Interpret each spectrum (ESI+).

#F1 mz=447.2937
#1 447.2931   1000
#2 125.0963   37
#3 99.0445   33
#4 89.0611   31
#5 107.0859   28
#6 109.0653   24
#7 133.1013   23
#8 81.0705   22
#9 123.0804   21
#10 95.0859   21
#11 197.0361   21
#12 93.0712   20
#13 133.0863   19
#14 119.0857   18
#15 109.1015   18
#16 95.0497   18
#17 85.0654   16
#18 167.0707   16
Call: Ion C21H44NaO8+, likely [M+Na]+ of C21H44O8; structure open. This ion alone may not settle the call. (p = 0.72). Observed at 3.7 min.
Fragment ions: 81.0705 = C6H9+; 85.0654 = C5H9O+; 95.0497 = C6H7O+; 95.0859 = C7H11+; 99.0445 = C5H7O2+; 107.0859 = C8H11+; 109.0653 = C7H9O+; 109.1015 = C8H13+; 119.0857 = C9H11+; 123.0804 = C8H11O+; 125.0963 = C8H13O+; 167.0707 = C9H11O3+; 447.2931 = precursor

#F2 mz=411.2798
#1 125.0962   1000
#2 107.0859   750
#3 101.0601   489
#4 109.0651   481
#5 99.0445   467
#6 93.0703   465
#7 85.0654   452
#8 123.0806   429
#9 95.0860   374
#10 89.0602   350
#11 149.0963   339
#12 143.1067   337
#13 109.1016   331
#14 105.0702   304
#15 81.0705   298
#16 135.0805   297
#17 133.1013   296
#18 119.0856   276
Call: Fragments with one fitting formula: 149.0963 C10H13O+, 143.1067 C8H15O2+, 135.0805 C9H11O+, 125.0962 C8H13O+, 123.0806 C8H11O+, 119.0856 C9H11+, 109.1016 C8H13+, 109.0651 C7H9O+, 107.0859 C8H11+, 105.0702 C8H9+, 101.0601 C5H9O2+, 99.0445 C5H7O2+, 95.0860 C7H11+, 93.0703 C7H9+, 89.0602 C4H9O2+, 85.0654 C5H9O+, 81.0705 C6H9+. Possible markers: 89.0602 (polyethylene glycol unit). Observed at 3.7 min.

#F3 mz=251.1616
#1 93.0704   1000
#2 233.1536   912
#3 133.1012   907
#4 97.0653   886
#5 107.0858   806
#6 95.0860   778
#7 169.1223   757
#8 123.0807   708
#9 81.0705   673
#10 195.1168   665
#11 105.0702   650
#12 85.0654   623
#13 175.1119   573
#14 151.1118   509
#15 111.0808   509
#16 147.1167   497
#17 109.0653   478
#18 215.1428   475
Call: Fragments with one fitting formula: 111.0808 C7H11O+, 97.0653 C6H9O+, 95.0860 C7H11+, 85.0654 C5H9O+, 81.0705 C6H9+. Observed at 3.6 min.

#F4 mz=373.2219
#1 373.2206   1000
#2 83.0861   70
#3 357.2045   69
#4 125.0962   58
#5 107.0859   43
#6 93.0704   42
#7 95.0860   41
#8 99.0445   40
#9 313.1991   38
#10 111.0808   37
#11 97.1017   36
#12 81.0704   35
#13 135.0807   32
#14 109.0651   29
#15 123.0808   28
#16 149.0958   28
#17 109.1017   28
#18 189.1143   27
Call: Fragments with one fitting formula: 135.0807 C9H11O+, 125.0962 C8H13O+, 123.0808 C8H11O+, 111.0808 C7H11O+, 109.1017 C8H13+, 109.0651 C7H9O+, 107.0859 C8H11+, 99.0445 C5H7O2+, 97.1017 C7H13+, 95.0860 C7H11+, 93.0704 C7H9+, 83.0861 C6H11+, 81.0704 C6H9+. Observed at 3.7 min.

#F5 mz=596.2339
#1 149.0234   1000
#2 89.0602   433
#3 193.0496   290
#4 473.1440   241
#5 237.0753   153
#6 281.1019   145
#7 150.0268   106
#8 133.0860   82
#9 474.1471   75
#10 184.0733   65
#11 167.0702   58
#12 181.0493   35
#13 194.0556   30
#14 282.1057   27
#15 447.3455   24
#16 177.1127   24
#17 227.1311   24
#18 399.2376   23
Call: Ion C28H38NO13+, likely [M+NH4]+ of C28H34O13; structure open. (p = 0.79). Observed at 3.7 min.
Fragment ions: 89.0602 = C4H9O2+; 149.0234 = C8H5O3+; 167.0702 = C9H11O3+; 193.0496 = C10H9O4+; 237.0753 = C12H13O5+; 281.1019 = C14H17O6+

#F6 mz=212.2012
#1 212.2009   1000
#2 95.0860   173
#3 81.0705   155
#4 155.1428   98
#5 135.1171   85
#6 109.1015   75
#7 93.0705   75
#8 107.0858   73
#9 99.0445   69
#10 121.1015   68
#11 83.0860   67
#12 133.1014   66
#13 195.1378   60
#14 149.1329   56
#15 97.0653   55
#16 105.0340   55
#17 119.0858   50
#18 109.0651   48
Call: Ion C13H26NO+, likely [M+H]+ of C13H25NO; structure open. Observed at 3.7 min.

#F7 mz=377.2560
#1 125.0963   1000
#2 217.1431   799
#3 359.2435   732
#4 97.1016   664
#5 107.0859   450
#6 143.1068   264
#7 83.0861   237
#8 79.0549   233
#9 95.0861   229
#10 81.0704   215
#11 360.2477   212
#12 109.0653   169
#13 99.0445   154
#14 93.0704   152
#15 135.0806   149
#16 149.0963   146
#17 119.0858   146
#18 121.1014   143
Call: Fragments with one fitting formula: 149.0963 C10H13O+, 143.1068 C8H15O2+, 135.0806 C9H11O+, 125.0963 C8H13O+, 121.1014 C9H13+, 119.0858 C9H11+, 109.0653 C7H9O+, 107.0859 C8H11+, 99.0445 C5H7O2+, 97.1016 C7H13+, 95.0861 C7H11+, 93.0704 C7H9+, 83.0861 C6H11+, 81.0704 C6H9+, 79.0549 C6H7+. Candidate ion formulas, none certain: C20H33N4O3+ (score 0.46, explains 96%). Observed at 3.6 min.

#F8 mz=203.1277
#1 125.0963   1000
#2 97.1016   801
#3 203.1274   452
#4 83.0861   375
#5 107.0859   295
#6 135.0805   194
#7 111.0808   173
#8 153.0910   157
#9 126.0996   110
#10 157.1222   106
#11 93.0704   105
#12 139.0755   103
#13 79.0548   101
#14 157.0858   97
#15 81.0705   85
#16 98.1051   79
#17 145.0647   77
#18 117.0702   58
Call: [M+H]+ of C10H18O4; best candidate, uncertain: COC(=O)CCCCCCCC(=O)O. (p = 0.63). Observed at 3.6 min.
Structure candidates for C10H18O4 [M+H]+, most likely first: 0.63 COC(=O)CCCCCCCC(=O)O; 0.09 Sebacic acid, O=C(O)CCCCCCCCC(=O)O; 0.28 not listed
Fragment ions: 79.0548 = C6H7+; 81.0705 = C6H9+; 83.0861 = C6H11+; 93.0704 = C7H9+; 97.1016 = C7H13+; 107.0859 = C8H11+; 111.0808 = C7H11O+; 117.0702 = C9H9+; 125.0963 = C8H13O+; 135.0805 = C9H11O+; 139.0755 = C8H11O2+; 153.0910 = C9H13O2+; 157.0858 = C8H13O3+; 157.1222 = C9H17O2+; 203.1274 = precursor

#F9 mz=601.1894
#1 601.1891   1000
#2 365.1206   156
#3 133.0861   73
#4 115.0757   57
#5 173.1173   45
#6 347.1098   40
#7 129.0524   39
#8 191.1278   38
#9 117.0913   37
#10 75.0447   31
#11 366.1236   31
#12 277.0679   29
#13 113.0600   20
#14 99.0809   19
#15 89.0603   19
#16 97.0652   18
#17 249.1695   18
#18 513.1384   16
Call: [M+Na]+ of C28H34O13; best candidate, uncertain: O=C(OCCOCCO)c1ccccc1C(=O)OCCOCCOC(=O)c1ccccc1C(=O)OCCOCCO. A better scan would help confirm this. (p = 0.54). Observed at 3.7 min.
Structure candidates for C28H34O13 [M+Na]+, most likely first: 0.54 O=C(OCCOCCO)c1ccccc1C(=O)OCCOCCOC(=O)c1ccccc1C(=O)OCCOCCO; 0.46 not listed
Fragment ions: 75.0447 = C3H7O2+; 89.0603 = C4H9O2+; 97.0652 = C6H9O+; 99.0809 = C6H11O+; 113.0600 = C6H9O2+; 115.0757 = C6H11O2+; 117.0913 = C6H13O2+; 129.0524 = C4H10NaO3+; 173.1173 = C9H17O3+; 191.1278 = C9H19O4+; 249.1695 = C12H25O5+; 277.0679 = C12H14NaO6+; 347.1098 = C16H20NaO7+; 365.1206 = C16H22NaO8+; 601.1891 = precursor

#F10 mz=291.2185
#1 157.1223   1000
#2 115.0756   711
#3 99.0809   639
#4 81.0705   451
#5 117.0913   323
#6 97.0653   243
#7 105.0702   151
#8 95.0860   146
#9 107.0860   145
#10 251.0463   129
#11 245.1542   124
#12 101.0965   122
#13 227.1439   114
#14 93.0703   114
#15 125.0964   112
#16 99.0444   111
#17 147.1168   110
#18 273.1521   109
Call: Fragments with one fitting formula: 157.1223 C9H17O2+, 117.0913 C6H13O2+, 115.0756 C6H11O2+, 101.0965 C6H13O+, 99.0809 C6H11O+, 81.0705 C6H9+. Observed at 3.7 min.

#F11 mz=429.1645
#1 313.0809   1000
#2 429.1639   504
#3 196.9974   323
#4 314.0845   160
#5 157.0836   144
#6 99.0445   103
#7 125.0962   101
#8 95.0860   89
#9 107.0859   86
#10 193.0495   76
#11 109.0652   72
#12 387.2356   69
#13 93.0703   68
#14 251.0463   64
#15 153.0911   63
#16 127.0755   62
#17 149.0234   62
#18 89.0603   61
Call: Fragments with one fitting formula: 127.0755 C7H11O2+, 125.0962 C8H13O+, 109.0652 C7H9O+, 107.0859 C8H11+, 99.0445 C5H7O2+, 95.0860 C7H11+, 93.0703 C7H9+, 89.0603 C4H9O2+. Observed at 3.6 min.

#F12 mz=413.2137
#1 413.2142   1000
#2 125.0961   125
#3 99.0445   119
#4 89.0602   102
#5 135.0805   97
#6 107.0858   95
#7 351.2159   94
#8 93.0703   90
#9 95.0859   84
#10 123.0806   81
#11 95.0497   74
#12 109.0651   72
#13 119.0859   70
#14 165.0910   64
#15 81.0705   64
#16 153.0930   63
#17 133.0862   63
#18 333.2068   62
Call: Ion formula probably C16H33N2O10+. This spectrum alone may not be enough to confirm it. (p = 0.53). Observed at 3.6 min.
Fragment ions: 81.0705 = C6H9+; 89.0602 = C4H9O2+; 93.0703 = C7H9+; 95.0497 = C6H7O+; 95.0859 = C7H11+; 99.0445 = C5H7O2+; 107.0858 = C8H11+; 109.0651 = C7H9O+; 119.0859 = C9H11+; 123.0806 = C8H11O+; 125.0961 = C8H13O+; 135.0805 = C9H11O+; 165.0910 = C10H13O2+; 413.2142 = precursor

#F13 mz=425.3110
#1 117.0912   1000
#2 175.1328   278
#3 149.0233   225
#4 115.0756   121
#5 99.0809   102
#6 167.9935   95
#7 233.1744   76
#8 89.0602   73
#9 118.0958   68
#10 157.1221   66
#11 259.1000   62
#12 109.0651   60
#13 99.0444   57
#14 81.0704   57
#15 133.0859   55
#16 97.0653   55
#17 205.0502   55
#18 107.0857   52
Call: Likely PPG (7), CC(O)COC(C)COC(C)COC(C)COC(C)COC(C)COC(C)CO or a close isomer (C21H44O8, [M+H]+). Likely class: Organooxygen compounds. (p = 0.76). Observed at 3.6 min.
Structure candidates for C21H44O8 [M+H]+, most likely first: 0.33 PPG (7), CC(O)COC(C)COC(C)COC(C)COC(C)COC(C)COC(C)CO; 0.05 OCCCOCCCOCCCOCCCOCCCOCCCOCCCO; 0.04 CC(O)COCC(C)OCC(C)OCC(C)OCC(C)OCC(C)OCC(C)O; 0.58 not listed
Fragment ions: 81.0704 = C6H9+; 89.0602 = C4H9O2+; 97.0653 = C6H9O+; 99.0444 = C5H7O2+; 99.0809 = C6H11O+; 107.0857 = C8H11+; 109.0651 = C7H9O+; 115.0756 = C6H11O2+; 117.0912 = C6H13O2+; 157.1221 = C9H17O2+; 175.1328 = C9H19O3+; 233.1744 = C12H25O4+

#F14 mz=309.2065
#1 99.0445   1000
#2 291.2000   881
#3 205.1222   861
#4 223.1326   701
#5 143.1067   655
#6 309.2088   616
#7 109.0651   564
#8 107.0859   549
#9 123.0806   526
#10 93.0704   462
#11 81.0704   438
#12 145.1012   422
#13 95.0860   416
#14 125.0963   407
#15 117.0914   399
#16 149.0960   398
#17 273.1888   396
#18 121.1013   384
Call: Fragments with one fitting formula: 149.0960 C10H13O+, 145.1012 C11H13+, 143.1067 C8H15O2+, 125.0963 C8H13O+, 123.0806 C8H11O+, 121.1013 C9H13+, 117.0914 C6H13O2+, 109.0651 C7H9O+, 107.0859 C8H11+, 99.0445 C5H7O2+, 95.0860 C7H11+, 93.0704 C7H9+, 81.0704 C6H9+. Observed at 3.7 min.

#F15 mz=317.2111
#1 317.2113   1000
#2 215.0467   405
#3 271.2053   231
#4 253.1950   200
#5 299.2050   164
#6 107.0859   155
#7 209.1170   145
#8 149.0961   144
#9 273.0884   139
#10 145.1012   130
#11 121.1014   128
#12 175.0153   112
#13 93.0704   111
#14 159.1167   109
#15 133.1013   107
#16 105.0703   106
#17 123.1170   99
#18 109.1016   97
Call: Ion C20H29O3+, likely [M+H]+ of C20H28O3; structure open. (p = 0.82). Observed at 3.6 min.
Fragment ions: 93.0704 = C7H9+; 105.0703 = C8H9+; 107.0859 = C8H11+; 109.1016 = C8H13+; 121.1014 = C9H13+; 123.1170 = C9H15+; 145.1012 = C11H13+; 149.0961 = C10H13O+; 159.1167 = C12H15+; 209.1170 = C12H17O3+; 253.1950 = C19H25+; 271.2053 = C19H27O+; 317.2113 = precursor

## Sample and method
Listed for the study as a whole: Homo sapiens, environmental samples
Acquired on: Orbitrap (Q-Exactive)
Study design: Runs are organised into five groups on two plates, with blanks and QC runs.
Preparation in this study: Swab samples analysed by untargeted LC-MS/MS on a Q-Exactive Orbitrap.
Material: swab
